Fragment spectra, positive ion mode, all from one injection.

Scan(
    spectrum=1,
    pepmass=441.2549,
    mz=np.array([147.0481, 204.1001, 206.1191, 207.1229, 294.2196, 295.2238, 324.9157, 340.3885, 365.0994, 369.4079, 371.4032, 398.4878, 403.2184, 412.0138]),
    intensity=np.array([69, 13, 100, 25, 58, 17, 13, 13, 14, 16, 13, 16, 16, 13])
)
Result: Ion formula probably C25H34N3O4+. What was isolated is the M+1 isotope of that ion. Observed at 2.7 min.

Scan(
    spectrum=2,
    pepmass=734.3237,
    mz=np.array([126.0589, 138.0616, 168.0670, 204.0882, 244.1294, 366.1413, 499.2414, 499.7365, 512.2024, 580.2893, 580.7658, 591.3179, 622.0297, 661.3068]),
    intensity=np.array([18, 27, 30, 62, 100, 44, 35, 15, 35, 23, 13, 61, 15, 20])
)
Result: No confident formula. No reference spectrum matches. Observed at 2.4 min.

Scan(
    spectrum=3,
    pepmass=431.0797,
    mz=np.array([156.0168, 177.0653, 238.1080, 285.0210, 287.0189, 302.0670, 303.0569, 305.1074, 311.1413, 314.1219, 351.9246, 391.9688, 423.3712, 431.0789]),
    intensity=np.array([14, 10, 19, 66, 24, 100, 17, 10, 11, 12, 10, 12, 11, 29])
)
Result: Precursor loses C6H10O4 to 285.0210. Likely formula C16H19ClN4O6S ([M+H]+, ion C16H20ClN4O6S+). Likely class: Benzene and substituted derivatives. A better scan would help confirm this. Observed at 2.4 min.

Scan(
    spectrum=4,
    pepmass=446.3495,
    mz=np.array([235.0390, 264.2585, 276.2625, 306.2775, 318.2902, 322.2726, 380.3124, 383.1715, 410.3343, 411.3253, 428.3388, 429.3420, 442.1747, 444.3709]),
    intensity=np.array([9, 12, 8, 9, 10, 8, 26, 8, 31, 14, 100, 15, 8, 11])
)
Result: Precursor loses H2O to 428.3388. Composition C24H48NO6+; not identified further. A better scan would help confirm this. Observed at 5.5 min.

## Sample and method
Organism or sample type: Homo sapiens
Acquired on: impact
Preparation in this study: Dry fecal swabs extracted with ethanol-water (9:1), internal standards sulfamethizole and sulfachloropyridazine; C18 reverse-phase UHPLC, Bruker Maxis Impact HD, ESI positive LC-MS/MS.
Study design: Fecal metabolomics of healthy rural infants sampled repeatedly over a series of study visits in a legume supplementation study. The design supports comparing metabolite profiles across study days within the same infants.
Extract: ethanol-water (9:1)
Time: day 12
Material: feces
Method: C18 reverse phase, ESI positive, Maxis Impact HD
Clinical group: healthy
Data set: Malawi Legume Study
MassIVE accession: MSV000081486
